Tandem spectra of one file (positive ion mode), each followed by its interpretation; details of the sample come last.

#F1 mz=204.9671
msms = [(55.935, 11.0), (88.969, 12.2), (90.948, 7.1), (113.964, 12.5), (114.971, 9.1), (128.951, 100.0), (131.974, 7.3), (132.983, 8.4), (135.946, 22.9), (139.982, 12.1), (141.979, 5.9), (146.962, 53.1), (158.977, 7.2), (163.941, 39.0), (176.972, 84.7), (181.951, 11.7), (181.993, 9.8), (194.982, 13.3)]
Likely inorganic or metal-containing ion. RT 9.9 min.

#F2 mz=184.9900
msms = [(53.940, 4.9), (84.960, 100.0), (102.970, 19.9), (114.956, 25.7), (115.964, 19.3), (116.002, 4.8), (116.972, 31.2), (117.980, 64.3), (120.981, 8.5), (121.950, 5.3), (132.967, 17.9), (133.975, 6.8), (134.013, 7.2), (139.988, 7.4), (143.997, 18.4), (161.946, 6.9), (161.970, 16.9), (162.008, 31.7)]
Likely inorganic or metal-containing ion. RT 9.9 min.

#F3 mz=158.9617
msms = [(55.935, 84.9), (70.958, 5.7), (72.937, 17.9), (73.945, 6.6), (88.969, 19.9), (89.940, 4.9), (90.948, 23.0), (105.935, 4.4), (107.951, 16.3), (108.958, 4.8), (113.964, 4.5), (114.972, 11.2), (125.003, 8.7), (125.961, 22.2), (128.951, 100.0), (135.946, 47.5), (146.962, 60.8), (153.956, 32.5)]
Likely inorganic or metal-containing ion. RT 10.0 min.

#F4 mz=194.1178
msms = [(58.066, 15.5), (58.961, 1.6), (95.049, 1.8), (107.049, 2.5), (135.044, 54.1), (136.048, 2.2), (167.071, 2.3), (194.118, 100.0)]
[M]+ of C11H16NO2; best candidate, uncertain: (4-carboxyphenyl)methyl-trimethylazanium, C[N+](C)(C)Cc1ccc(C(=O)O)cc1. RT 9.9 min.
Peaks:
  58.066 = C3H8N+
  107.049 = C7H7O+
  135.044 = C8H7O2+
  194.118 = precursor
Candidates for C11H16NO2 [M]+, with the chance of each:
  0.57 (4-carboxyphenyl)methyl-trimethylazanium, C[N+](C)(C)Cc1ccc(C(=O)O)cc1
  0.06 (3-carboxyphenyl)methyl-trimethylazanium, C[N+](C)(C)Cc1cccc(C(=O)O)c1
  0.37 not listed

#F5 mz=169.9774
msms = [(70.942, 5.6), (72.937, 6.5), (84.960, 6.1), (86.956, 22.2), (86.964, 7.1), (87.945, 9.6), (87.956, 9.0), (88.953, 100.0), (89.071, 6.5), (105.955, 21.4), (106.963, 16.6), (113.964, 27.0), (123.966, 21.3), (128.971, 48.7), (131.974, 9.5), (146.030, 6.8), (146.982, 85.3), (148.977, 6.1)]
Likely inorganic or metal-containing ion. RT 9.8 min.

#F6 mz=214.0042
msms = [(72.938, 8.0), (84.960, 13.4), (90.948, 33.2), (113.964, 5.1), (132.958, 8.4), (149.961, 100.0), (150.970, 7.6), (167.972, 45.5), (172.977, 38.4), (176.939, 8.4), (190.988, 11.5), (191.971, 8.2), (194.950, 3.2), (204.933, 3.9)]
Likely inorganic or metal-containing ion. RT 9.9 min.

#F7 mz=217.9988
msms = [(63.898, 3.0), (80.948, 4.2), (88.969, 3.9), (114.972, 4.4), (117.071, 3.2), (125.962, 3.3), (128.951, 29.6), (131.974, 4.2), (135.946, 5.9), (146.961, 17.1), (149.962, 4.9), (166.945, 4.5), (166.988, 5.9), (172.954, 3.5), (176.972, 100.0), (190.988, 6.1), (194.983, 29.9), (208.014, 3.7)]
Likely inorganic or metal-containing ion. RT 9.9 min.

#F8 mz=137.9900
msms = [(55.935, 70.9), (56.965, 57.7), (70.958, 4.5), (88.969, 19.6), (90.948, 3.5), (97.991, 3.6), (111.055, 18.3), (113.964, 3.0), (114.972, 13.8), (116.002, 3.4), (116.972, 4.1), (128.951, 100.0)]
Likely inorganic or metal-containing ion. RT 9.9 min.

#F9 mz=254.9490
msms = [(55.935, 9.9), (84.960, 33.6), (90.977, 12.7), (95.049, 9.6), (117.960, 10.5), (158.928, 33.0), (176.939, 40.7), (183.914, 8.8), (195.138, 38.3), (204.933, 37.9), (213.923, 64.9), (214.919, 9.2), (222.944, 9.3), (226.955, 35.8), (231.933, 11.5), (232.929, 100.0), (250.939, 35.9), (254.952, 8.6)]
Likely inorganic or metal-containing ion. RT 9.9 min.

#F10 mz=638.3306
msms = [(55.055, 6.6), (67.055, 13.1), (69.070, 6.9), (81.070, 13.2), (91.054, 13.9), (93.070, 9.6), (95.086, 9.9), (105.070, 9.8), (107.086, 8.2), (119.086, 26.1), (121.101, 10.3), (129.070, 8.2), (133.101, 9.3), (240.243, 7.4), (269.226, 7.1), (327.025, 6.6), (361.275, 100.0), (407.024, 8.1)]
Probably LPI 20:4, C29H49O12P, as [M+NH4]+. This scan alone may not settle the call. RT 10.0 min.
Peaks:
  55.055 = C4H7+
  67.055 = C5H7+
  69.070 = C5H9+
  81.070 = C6H9+
  91.054 = C7H7+
  93.070 = C7H9+
  95.086 = C7H11+
  105.070 = C8H9+
  107.086 = C8H11+
  119.086 = C9H11+
  121.101 = C9H13+
  129.070 = C10H9+
  133.101 = C10H13+
  269.226 = C20H29+
  327.025 = C13H12O8P+
  361.275 = C23H37O3+

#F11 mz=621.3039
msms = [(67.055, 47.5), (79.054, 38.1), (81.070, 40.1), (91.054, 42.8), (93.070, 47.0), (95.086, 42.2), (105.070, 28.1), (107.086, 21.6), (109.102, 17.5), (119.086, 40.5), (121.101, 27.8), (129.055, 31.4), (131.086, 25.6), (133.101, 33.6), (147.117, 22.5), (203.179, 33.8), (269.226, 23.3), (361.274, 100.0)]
Tentatively the lipid LPI 20:4 (C29H49O12P, [M+H]+). RT 10.0 min.
Peaks:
  67.055 = C5H7+
  79.054 = C6H7+
  81.070 = C6H9+
  91.054 = C7H7+
  93.070 = C7H9+
  95.086 = C7H11+
  105.070 = C8H9+
  107.086 = C8H11+
  109.102 = C8H13+
  119.086 = C9H11+
  121.101 = C9H13+
  129.055 = C6H9O3+
  131.086 = C10H11+
  133.101 = C10H13+
  147.117 = C11H15+
  203.179 = C15H23+
  269.226 = C20H29+
  361.274 = C23H37O3+

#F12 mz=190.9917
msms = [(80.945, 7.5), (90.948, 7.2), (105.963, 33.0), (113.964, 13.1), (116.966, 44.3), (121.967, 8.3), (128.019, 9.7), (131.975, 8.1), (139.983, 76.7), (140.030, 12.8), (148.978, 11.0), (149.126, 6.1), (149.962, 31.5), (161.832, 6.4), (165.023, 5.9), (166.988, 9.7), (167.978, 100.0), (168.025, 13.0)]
Likely inorganic or metal-containing ion. RT 9.8 min.

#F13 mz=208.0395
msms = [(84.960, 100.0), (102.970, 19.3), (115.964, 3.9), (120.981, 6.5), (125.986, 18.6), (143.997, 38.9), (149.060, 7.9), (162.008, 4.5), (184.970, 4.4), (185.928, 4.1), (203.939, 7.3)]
Probably not a sample metabolite as such: calcium adduct ion, CaC7H10N3O2+. RT 9.9 min.

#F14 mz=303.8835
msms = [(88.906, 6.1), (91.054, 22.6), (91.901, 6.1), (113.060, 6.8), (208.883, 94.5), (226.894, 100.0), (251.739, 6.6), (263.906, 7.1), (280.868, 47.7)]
Likely inorganic or metal-containing ion. RT 9.8 min.

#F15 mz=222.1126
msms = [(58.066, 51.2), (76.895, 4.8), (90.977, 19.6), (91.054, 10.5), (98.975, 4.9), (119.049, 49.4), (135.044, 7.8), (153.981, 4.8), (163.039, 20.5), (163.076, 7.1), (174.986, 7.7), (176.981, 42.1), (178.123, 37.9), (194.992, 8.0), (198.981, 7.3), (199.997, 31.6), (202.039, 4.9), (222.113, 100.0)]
Best ion formula, uncertain: C12H16NO3+. RT 9.8 min.
Peaks:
  58.066 = C3H8N+
  91.054 = C7H7+
  119.049 = C8H7O+
  135.044 = C8H7O2+
  163.039 = C9H7O3+
  163.076 = C10H11O2+
  178.123 = C11H16NO+
  222.113 = precursor

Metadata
Acquired on: Q-Exactive plus
Run details: material: NIST standard mixture; dose: 0.25 relative concentration; method: MS1 resolution 17K, TOP8; run type: standard
Data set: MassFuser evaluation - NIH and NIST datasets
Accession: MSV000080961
